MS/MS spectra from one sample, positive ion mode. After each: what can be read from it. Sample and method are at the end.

Spectrum(id="F1", pepmass=1194.8195, charge="1+", productMz=[895.6270, 731.4153, 729.2889, 675.3530, 619.2918, 563.2267, 415.1762, 392.2602, 346.3723, 219.1747, 205.1225, 163.1118, 160.0462, 149.0600, 107.0493, 83.0493], int=[4, 22, 14, 29, 27, 51, 11, 3, 3, 100, 12, 40, 3, 7, 23, 4], annotation=["C54H87O10+", "C44H59O9+", "C41H45O12+", "C40H51O9+", "", "", "C23H27O7+", "", "", "C15H23O+ from *Cc1cc(C(C)(C)C)c(O)c(C(C)(C)C)c1", "C13H17O2+", "C11H15O+", "", "C9H9O2+", "C7H7O+ hydroxybenzyl", "C5H7O+"])
Result: Likely Antioxidant 1010, CC(C)(C)c1cc(CCC(=O)OCC(COC(=O)CCc2cc(C(C)(C)C)c(O)c(C(C)(C)C)c2)(COC(=O)CCc2cc(C(C)(C)C)c(O)c(C(C)(C)C)c2)COC(=O)CCc2cc(C(C)(C)C)c(O)c(C(C)(C)C)c2)cc(C(C)(C)C)c1O (C73H108O12, [M+NH4]+). Estimated probability 0.85. RT = 397 s.
Possible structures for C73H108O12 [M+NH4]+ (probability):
  0.85 Antioxidant 1010, CC(C)(C)c1cc(CCC(=O)OCC(COC(=O)CCc2cc(C(C)(C)C)c(O)c(C(C)(C)C)c2)(COC(=O)CCc2cc(C(C)(C)C)c(O)c(C(C)(C)C)c2)COC(=O)CCc2cc(C(C)(C)C)c(O)c(C(C)(C)C)c2)cc(C(C)(C)C)c1O
  0.15 something else

Spectrum(id="F2", pepmass=730.5393, charge="1+", productMz=[601.5173, 573.4883, 467.7953, 426.8755, 175.1487, 169.0260, 135.1168, 123.1167, 121.1013, 109.1014, 107.0857, 97.1010, 95.0856, 93.0701, 85.1012, 83.0857, 81.0701, 79.0545], int=[100, 68, 4, 5, 4, 20, 6, 6, 14, 24, 6, 6, 35, 23, 6, 9, 24, 7], annotation=["C39H69O4+", "C37H65O4+", "", "", "", "C4H10O5P+", "C10H15+", "C9H15+", "C9H13+", "C8H13+", "C8H11+", "C7H13+", "C7H11+", "C7H9+", "C6H13+", "C6H11+", "C6H9+", "C6H7+"])
Result: Tentative composition C40H77NO8P+. Estimated probability 0.55. RT = 399 s

Spectrum(id="F3", pepmass=724.4936, charge="1+", productMz=[595.4721, 335.2583, 315.0718, 291.2281, 261.2206, 153.8939, 135.1169, 133.1012, 121.1012, 119.0862, 109.1013, 107.0859, 105.0703, 95.0857, 93.0700, 91.0542, 81.0701, 79.0546], int=[100, 6, 5, 5, 5, 5, 9, 8, 18, 7, 5, 9, 7, 24, 32, 7, 27, 10], annotation=["", "C21H35O3+", "", "", "C18H29O+", "", "C10H15+", "C10H13+", "C9H13+", "C9H11+", "C8H13+", "C8H11+", "C8H9+", "C7H11+", "C7H9+", "C7H7+", "C6H9+", "C6H7+"])
Result: Likely CCC=CCC=CCC=CCCCCCCCC(=O)OCC(COP(=O)(O)OC)OC(=O)CCCCCCCC=CCC=CCC=CCC or a close isomer (C40H67O8P, [M+NH4]+). Estimated probability 0.78. RT = 401 s.
Possible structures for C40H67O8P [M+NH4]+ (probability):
  0.78 CCC=CCC=CCC=CCCCCCCCC(=O)OCC(COP(=O)(O)OC)OC(=O)CCCCCCCC=CCC=CCC=CCC
  0.22 something else

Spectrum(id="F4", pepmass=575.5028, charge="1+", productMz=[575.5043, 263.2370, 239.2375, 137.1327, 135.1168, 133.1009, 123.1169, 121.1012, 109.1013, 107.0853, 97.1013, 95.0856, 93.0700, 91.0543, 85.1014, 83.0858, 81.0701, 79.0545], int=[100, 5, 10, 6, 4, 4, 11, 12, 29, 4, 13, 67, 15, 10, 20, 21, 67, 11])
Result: Formula candidates: C37H67O4+ (score 0.71, explains 100%). Under C37H67O4+: fragments: 263.2370 C18H31O+, 239.2375 C16H31O+, 137.1327 C10H17+, 135.1168 C10H15+, 133.1009 C10H13+, 123.1169 C9H15+, 121.1012 C9H13+, 109.1013 C8H13+, 107.0853 C8H11+, 97.1013 C7H13+, 95.0856 C7H11+, 93.0700 C7H9+, 91.0543 C7H7+, 85.1014 C6H13+, 83.0858 C6H11+, 81.0701 C6H9+, 79.0545 C6H7+. RT = 402 s

Spectrum(id="F5", pepmass=724.4915, charge="1+", productMz=[595.4728, 261.2216, 161.1322, 159.1171, 147.1166, 135.1169, 133.1014, 131.0858, 121.1014, 119.0854, 109.1010, 107.0855, 105.0698, 95.0854, 93.0700, 91.0544, 81.0702, 79.0545], int=[100, 6, 6, 5, 5, 8, 7, 6, 20, 14, 11, 20, 11, 33, 42, 14, 22, 33], annotation=["", "C18H29O+", "C12H17+", "C12H15+", "C11H15+", "C10H15+", "C10H13+", "C10H11+", "C9H13+", "C9H11+", "C8H13+", "C8H11+", "C8H9+", "C7H11+", "C7H9+", "C7H7+", "C6H9+", "C6H7+"])
Result: Likely CCC=CCC=CCC=CCCCCCCCC(=O)OCC(COP(=O)(O)OC)OC(=O)CCCCCCCC=CCC=CCC=CCC or a close isomer (C40H67O8P, [M+NH4]+). Estimated probability 0.80. RT = 403 s.
Possible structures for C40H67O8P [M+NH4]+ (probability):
  0.80 CCC=CCC=CCC=CCCCCCCCC(=O)OCC(COP(=O)(O)OC)OC(=O)CCCCCCCC=CCC=CCC=CCC
  0.20 something else

Spectrum(id="F6", pepmass=730.5398, charge="1+", productMz=[601.5185, 573.4879, 169.0264, 135.1171, 133.1012, 123.1174, 121.1011, 119.0855, 109.1014, 107.0856, 97.1014, 95.0856, 93.0701, 91.0544, 85.1014, 83.0858, 81.0701, 79.0545], int=[100, 50, 14, 7, 6, 5, 12, 5, 14, 8, 7, 26, 14, 5, 6, 10, 24, 9], annotation=["C39H69O4+", "C37H65O4+", "C4H10O5P+", "C10H15+", "C10H13+", "C9H15+", "C9H13+", "C9H11+", "C8H13+", "C8H11+", "C7H13+", "C7H11+", "C7H9+", "C7H7+", "C6H13+", "C6H11+", "C6H9+", "C6H7+"])
Result: Tentative composition C40H77NO8P+. Estimated probability 0.55. RT = 404 s

Spectrum(id="F7", pepmass=718.5375, charge="1+", productMz=[575.5033, 273.3235, 169.0264, 123.1170, 112.9993, 109.1010, 95.0857, 93.0697, 83.0859, 81.0702, 79.0546], int=[100, 4, 16, 4, 4, 12, 21, 4, 5, 24, 4], annotation=["C37H67O4+", "", "C4H10O5P+", "C9H15+", "CH6O4P+", "C8H13+", "C7H11+", "", "C6H11+", "C6H9+", ""])
Result: [M+NH4]+ of C39H73O8P; a weak lead is 1-palmitoyl-2-linoleoyl-glycero-3-phosphoethanol, CCCCCC=CCC=CCCCCCCCC(=O)OC(COC(=O)CCCCCCCCCCCCCCC)COP(=O)(O)OCC or something close to it. Class: Glycerophospholipids. Estimated probability 0.65. RT = 404 s.
Possible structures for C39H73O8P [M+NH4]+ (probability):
  0.65 1-palmitoyl-2-linoleoyl-glycero-3-phosphoethanol, CCCCCC=CCC=CCCCCCCCC(=O)OC(COC(=O)CCCCCCCCCCCCCCC)COP(=O)(O)OCC
  0.10 CCCCCC=CCC=CCCCCCCCC(=O)OCC(COP(=O)(O)OCC)OC(=O)CCCCCCCCCCCCCCC
  0.03 CCCCCCCC=CCCCCCCCC(=O)OCC(COP(=O)(O)OCC)OC(=O)CCCCCCCC=CCCCCCCC
  0.22 something else

Spectrum(id="F8", pepmass=724.4924, charge="1+", productMz=[676.4387, 595.4720, 595.3825, 335.2590, 149.1326, 135.1168, 133.1013, 131.0857, 121.1012, 119.0861, 109.1013, 107.0857, 105.0700, 95.0858, 93.0700, 91.0544, 81.0701, 79.0544], int=[4, 100, 6, 5, 4, 13, 15, 6, 13, 5, 6, 20, 5, 27, 38, 7, 21, 24], annotation=["", "", "", "C21H35O3+", "C11H17+", "C10H15+", "C10H13+", "C10H11+", "C9H13+", "C9H11+", "C8H13+", "C8H11+", "C8H9+", "C7H11+", "C7H9+", "C7H7+", "C6H9+", "C6H7+"])
Result: Tentative composition C40H71NO8P+. Estimated probability 0.86. RT = 408 s

Spectrum(id="F9", pepmass=730.5393, charge="1+", productMz=[601.5189, 573.4880, 169.0260, 149.1324, 135.1169, 123.1170, 121.1013, 119.0858, 109.1011, 107.0857, 105.0698, 97.1013, 95.0856, 93.0700, 85.1013, 83.0857, 81.0701, 79.0545], int=[100, 63, 18, 5, 6, 7, 13, 5, 12, 9, 7, 9, 23, 15, 8, 10, 24, 12], annotation=["C39H69O4+", "C37H65O4+", "C4H10O5P+", "C11H17+", "C10H15+", "C9H15+", "C9H13+", "C9H11+", "C8H13+", "C8H11+", "C8H9+", "C7H13+", "C7H11+", "C7H9+", "C6H13+", "C6H11+", "C6H9+", "C6H7+"])
Result: Tentative composition C40H77NO8P+. Estimated probability 0.55. RT = 409 s

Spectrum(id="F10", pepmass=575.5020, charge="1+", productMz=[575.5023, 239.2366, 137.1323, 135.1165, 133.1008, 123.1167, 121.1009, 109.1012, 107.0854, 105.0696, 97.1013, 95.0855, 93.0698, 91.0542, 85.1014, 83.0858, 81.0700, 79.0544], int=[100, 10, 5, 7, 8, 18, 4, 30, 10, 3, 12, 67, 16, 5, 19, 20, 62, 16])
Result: Small ions: 137.1323 C10H17+, 135.1165 C10H15+, 133.1008 C10H13+, 123.1167 C9H15+, 121.1009 C9H13+, 109.1012 C8H13+, 107.0854 C8H11+, 97.1013 C7H13+, 95.0855 C7H11+, 93.0698 C7H9+, 91.0542 C7H7+, 85.1014 C6H13+, 83.0858 C6H11+, 81.0700 C6H9+, 79.0544 C6H7+. Formula candidates: C37H67O4+ (score 0.50, explains 100%). RT = 413 s

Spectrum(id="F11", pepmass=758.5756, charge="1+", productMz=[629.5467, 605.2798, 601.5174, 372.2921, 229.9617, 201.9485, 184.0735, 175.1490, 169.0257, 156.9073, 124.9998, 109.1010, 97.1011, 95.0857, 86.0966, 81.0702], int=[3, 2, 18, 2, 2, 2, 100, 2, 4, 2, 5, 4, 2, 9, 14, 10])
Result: Small ions: 95.0857 C7H11+, 86.0966 C5H12N+, 81.0702 C6H9+. RT = 413 s

Spectrum(id="F12", pepmass=724.4933, charge="1+", productMz=[595.4723, 504.6758, 407.2704, 384.3235, 261.2236, 178.0941, 145.1012, 135.1166, 133.1008, 121.1013, 109.1013, 107.0857, 95.0855, 93.0700, 91.0542, 81.0700, 79.0545], int=[100, 5, 5, 5, 6, 5, 6, 10, 6, 11, 7, 8, 17, 31, 4, 29, 21], annotation=["", "", "C24H40O3P+", "", "", "", "C11H13+", "C10H15+", "C10H13+", "C9H13+", "C8H13+", "C8H11+", "C7H11+", "C7H9+", "C7H7+", "C6H9+", "C6H7+"])
Result: Likely CCC=CCC=CCC=CCCCCCCCC(=O)OCC(COP(=O)(O)OC)OC(=O)CCCCCCCC=CCC=CCC=CCC or a close isomer (C40H67O8P, [M+NH4]+). Estimated probability 0.78. RT = 414 s.
Possible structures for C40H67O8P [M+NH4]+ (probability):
  0.78 CCC=CCC=CCC=CCCCCCCCC(=O)OCC(COP(=O)(O)OC)OC(=O)CCCCCCCC=CCC=CCC=CCC
  0.22 something else

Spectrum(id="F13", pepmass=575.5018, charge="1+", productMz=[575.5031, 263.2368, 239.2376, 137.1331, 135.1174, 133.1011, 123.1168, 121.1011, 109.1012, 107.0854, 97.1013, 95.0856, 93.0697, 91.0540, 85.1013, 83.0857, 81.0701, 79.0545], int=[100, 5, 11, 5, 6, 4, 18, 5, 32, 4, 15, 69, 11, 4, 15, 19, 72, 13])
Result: Small ions: 137.1331 C10H17+, 135.1174 C10H15+, 133.1011 C10H13+, 123.1168 C9H15+, 121.1011 C9H13+, 109.1012 C8H13+, 107.0854 C8H11+, 97.1013 C7H13+, 95.0856 C7H11+, 93.0697 C7H9+, 91.0540 C7H7+, 85.1013 C6H13+, 83.0857 C6H11+, 81.0701 C6H9+, 79.0545 C6H7+. Formula candidates: C37H67O4+ (score 0.48, explains 97%); C35H68NaO4+ (score 0.09, explains 97%). RT = 418 s

Spectrum(id="F14", pepmass=869.5562, charge="1+", productMz=[869.5592, 593.2765, 592.2676, 533.2545, 461.2336, 460.2250, 459.2244, 266.0981], int=[47, 99, 34, 100, 5, 4, 3, 3], annotation=["C55H73N4O5+ (precursor)", "C35H37N4O5+", "C35H36N4O5+•", "C33H33N4O3+", "", "", "", ""])
Result: Tentative composition C55H73N4O5+. Estimated probability 0.51. RT = 419 s.
Possible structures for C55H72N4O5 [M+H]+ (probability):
  0.13 C=Cc1c(C)c2cc3nc(c4c5[nH]c(cc6nc(cc1[nH]2)C(C)=C6CC)c(C)c5C(=O)C4C(=O)OC)C(CCC(=O)OCC=C(C)CCC=C(C)CCCC(C)CCCC(C)C)C3C (in silico)
  0.87 something else

Spectrum(id="F15", pepmass=730.5397, charge="1+", productMz=[601.5193, 573.4879, 169.0266, 149.1327, 135.1168, 123.1169, 121.1012, 112.9999, 109.1012, 107.0855, 105.0699, 97.1011, 95.0856, 93.0701, 85.1013, 83.0856, 81.0701, 79.0543], int=[100, 75, 23, 6, 8, 7, 16, 6, 19, 13, 7, 6, 34, 19, 8, 9, 23, 10], annotation=["C39H69O4+", "C37H65O4+", "C4H10O5P+", "C11H17+", "C10H15+", "C9H15+", "C9H13+", "CH6O4P+", "C8H13+", "C8H11+", "C8H9+", "C7H13+", "C7H11+", "C7H9+", "C6H13+", "C6H11+", "C6H9+", "C6H7+"])
Result: Tentative composition C40H77NO8P+. Estimated probability 0.55. RT = 420 s

Spectrum(id="F16", pepmass=718.5385, charge="1+", productMz=[616.5013, 575.5876, 575.5025, 464.5349, 443.4158, 337.2729, 187.9388, 169.0262, 133.1017, 123.1166, 112.9999, 109.1014, 107.0856, 95.0854, 93.0702, 85.1013, 83.0859, 81.0702], int=[3, 5, 100, 3, 3, 4, 3, 15, 3, 4, 4, 12, 4, 22, 4, 5, 4, 21], annotation=["", "", "C37H67O4+", "", "", "", "", "C4H10O5P+", "", "", "", "C8H13+", "", "C7H11+", "C7H9+", "C6H13+", "C6H11+", "C6H9+"])
Result: [M+NH4]+ of C39H73O8P; a weak lead is 1-palmitoyl-2-linoleoyl-glycero-3-phosphoethanol, CCCCCC=CCC=CCCCCCCCC(=O)OC(COC(=O)CCCCCCCCCCCCCCC)COP(=O)(O)OCC or something close to it. Class: Glycerophospholipids. Estimated probability 0.64. RT = 420 s.
Possible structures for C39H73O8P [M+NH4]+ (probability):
  0.64 1-palmitoyl-2-linoleoyl-glycero-3-phosphoethanol, CCCCCC=CCC=CCCCCCCCC(=O)OC(COC(=O)CCCCCCCCCCCCCCC)COP(=O)(O)OCC
  0.10 CCCCCC=CCC=CCCCCCCCC(=O)OCC(COP(=O)(O)OCC)OC(=O)CCCCCCCCCCCCCCC
  0.03 CCCCCCCC=CCCCCCCCC(=O)OCC(COP(=O)(O)OCC)OC(=O)CCCCCCCC=CCCCCCCC
  0.23 something else

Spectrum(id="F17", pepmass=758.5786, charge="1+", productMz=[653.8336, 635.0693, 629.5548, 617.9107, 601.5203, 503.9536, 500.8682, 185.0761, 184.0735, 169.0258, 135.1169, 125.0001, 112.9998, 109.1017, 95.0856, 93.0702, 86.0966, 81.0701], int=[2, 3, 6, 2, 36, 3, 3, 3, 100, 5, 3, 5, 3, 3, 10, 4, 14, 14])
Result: Small ions: 95.0856 C7H11+, 86.0966 C5H12N+, 81.0701 C6H9+. RT = 420 s

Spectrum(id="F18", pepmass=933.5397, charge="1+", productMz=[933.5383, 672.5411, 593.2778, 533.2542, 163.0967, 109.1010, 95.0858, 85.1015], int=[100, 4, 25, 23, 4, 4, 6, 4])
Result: Small ions: 163.0967 C7H15O4+, 109.1010 C8H13+, 95.0858 C7H11+, 85.1015 C6H13+. RT = 422 s

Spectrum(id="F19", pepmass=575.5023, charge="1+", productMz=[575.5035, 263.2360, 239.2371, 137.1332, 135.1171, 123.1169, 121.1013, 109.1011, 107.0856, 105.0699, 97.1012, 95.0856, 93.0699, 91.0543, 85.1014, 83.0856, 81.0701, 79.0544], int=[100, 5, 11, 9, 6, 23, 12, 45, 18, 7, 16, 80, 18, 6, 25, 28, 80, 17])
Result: Formula candidates: C37H67O4+ (score 0.54, explains 100%). Under C37H67O4+: main product ions: 263.2360 C18H31O+, 239.2371 C16H31O+, 137.1332 C10H17+, 135.1171 C10H15+, 123.1169 C9H15+, 121.1013 C9H13+, 109.1011 C8H13+, 107.0856 C8H11+, 105.0699 C8H9+, 97.1012 C7H13+, 95.0856 C7H11+, 93.0699 C7H9+, 91.0543 C7H7+, 85.1014 C6H13+, 83.0856 C6H11+, 81.0701 C6H9+, 79.0544 C6H7+. RT = 423 s

Spectrum(id="F20", pepmass=869.5585, charge="1+", productMz=[869.5571, 593.2769, 592.2670, 533.2548, 459.2197, 274.7869, 243.7644, 131.0089, 79.8832], int=[55, 100, 32, 89, 6, 4, 4, 5, 3], annotation=["C55H73N4O5+ (precursor)", "C35H37N4O5+", "C35H36N4O5+•", "C33H33N4O3+", "", "", "", "C3H3N2O4+", ""])
Result: Tentative composition C55H73N4O5+. Estimated probability 0.51. RT = 424 s.
Possible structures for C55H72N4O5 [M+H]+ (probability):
  0.13 C=Cc1c(C)c2cc3nc(c4c5[nH]c(cc6nc(cc1[nH]2)C(C)=C6CC)c(C)c5C(=O)C4C(=O)OC)C(CCC(=O)OCC=C(C)CCC=C(C)CCCC(C)CCCC(C)C)C3C (in silico)
  0.87 something else

Spectrum(id="F21", pepmass=730.5400, charge="1+", productMz=[601.5181, 573.4882, 261.2209, 169.0261, 135.1169, 121.1013, 113.0000, 109.1014, 107.0856, 105.0699, 97.1013, 95.0857, 93.0700, 91.0544, 85.1014, 83.0857, 81.0701, 79.0544], int=[100, 62, 4, 15, 9, 14, 4, 17, 11, 4, 9, 32, 16, 7, 4, 9, 27, 11], annotation=["C39H69O4+", "C37H65O4+", "", "C4H10O5P+", "C10H15+", "C9H13+", "", "C8H13+", "C8H11+", "", "C7H13+", "C7H11+", "C7H9+", "C7H7+", "", "C6H11+", "C6H9+", "C6H7+"])
Result: Tentative composition C40H77NO8P+. Estimated probability 0.55. RT = 425 s

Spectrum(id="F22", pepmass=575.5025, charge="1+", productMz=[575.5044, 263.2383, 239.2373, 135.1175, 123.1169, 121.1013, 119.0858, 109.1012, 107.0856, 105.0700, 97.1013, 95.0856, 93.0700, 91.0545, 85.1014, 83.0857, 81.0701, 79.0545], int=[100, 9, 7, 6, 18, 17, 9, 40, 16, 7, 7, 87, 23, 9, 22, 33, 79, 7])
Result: Small ions: 135.1175 C10H15+, 123.1169 C9H15+, 121.1013 C9H13+, 119.0858 C9H11+, 109.1012 C8H13+, 107.0856 C8H11+, 105.0700 C8H9+, 97.1013 C7H13+, 95.0856 C7H11+, 93.0700 C7H9+, 91.0545 C7H7+, 85.1014 C6H13+, 83.0857 C6H11+, 81.0701 C6H9+, 79.0545 C6H7+. Formula candidates: C37H67O4+ (score 0.45, explains 95%). RT = 428 s

Spectrum(id="F23", pepmass=726.5079, charge="1+", productMz=[597.4882, 161.1327, 149.1325, 135.1174, 133.1014, 131.0852, 123.1168, 121.1011, 119.0854, 109.1012, 107.0857, 105.0700, 95.0856, 93.0701, 91.0541, 83.0856, 81.0701, 79.0545], int=[100, 3, 4, 4, 12, 4, 9, 24, 4, 13, 12, 5, 31, 29, 13, 4, 40, 19], annotation=["", "", "", "C10H15+", "C10H13+", "C10H11+", "C9H15+", "C9H13+", "", "C8H13+", "C8H11+", "C8H9+", "C7H11+", "C7H9+", "C7H7+", "", "C6H9+", "C6H7+"])
Result: [M+NH4]+ of C40H69O8P; a weak lead is CCC=CCC=CCC=CCCCCCCCC(=O)OC(COC(=O)CCCCCCCC=CCC=CCCCCC)COP(=O)(O)OC or something close to it. Estimated probability 0.66. RT = 429 s.
Possible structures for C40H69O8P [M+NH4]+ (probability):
  0.66 CCC=CCC=CCC=CCCCCCCCC(=O)OC(COC(=O)CCCCCCCC=CCC=CCCCCC)COP(=O)(O)OC
  0.04 CCC=CCC=CCC=CCCCCCCCCCC(=O)OC(COC(=O)CCCCCCCC=CCC=CCCC)COP(=O)(O)OC
  0.30 something else

Spectrum(id="F24", pepmass=730.5397, charge="1+", productMz=[601.5190, 573.4876, 169.0259, 135.1168, 123.1167, 121.1013, 119.0854, 112.9999, 109.1012, 107.0857, 105.0700, 97.1012, 95.0855, 93.0697, 85.1013, 83.0857, 81.0701, 79.0544], int=[100, 63, 17, 9, 8, 11, 8, 4, 21, 10, 8, 12, 32, 20, 10, 15, 34, 16], annotation=["C39H69O4+", "C37H65O4+", "C4H10O5P+", "C10H15+", "C9H15+", "C9H13+", "C9H11+", "CH6O4P+", "C8H13+", "C8H11+", "C8H9+", "C7H13+", "C7H11+", "C7H9+", "C6H13+", "C6H11+", "C6H9+", "C6H7+"])
Result: Tentative composition C40H77NO8P+. Estimated probability 0.55. RT = 430 s

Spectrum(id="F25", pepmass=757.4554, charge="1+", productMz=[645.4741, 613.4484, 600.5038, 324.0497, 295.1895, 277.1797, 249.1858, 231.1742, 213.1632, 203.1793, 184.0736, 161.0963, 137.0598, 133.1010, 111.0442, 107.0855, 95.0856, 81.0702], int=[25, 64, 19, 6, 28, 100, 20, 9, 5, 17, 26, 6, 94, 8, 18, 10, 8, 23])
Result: Small ions: 133.1010 C10H13+, 111.0442 C6H7O2+, 107.0855 C8H11+, 95.0856 C7H11+, 81.0702 C6H9+. Formula candidates: C43H65O11+ (score 0.15, explains 87%). RT = 432 s

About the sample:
Species: Cucumis melo
Mass spectrometer: Q Exactive
Study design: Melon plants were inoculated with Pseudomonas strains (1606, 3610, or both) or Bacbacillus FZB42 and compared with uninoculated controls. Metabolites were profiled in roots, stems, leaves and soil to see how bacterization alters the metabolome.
Sample metadata: material: stem 2; treatment: Bacillus FZB42
Project: bacterized plants
Tags: Bacterized plants
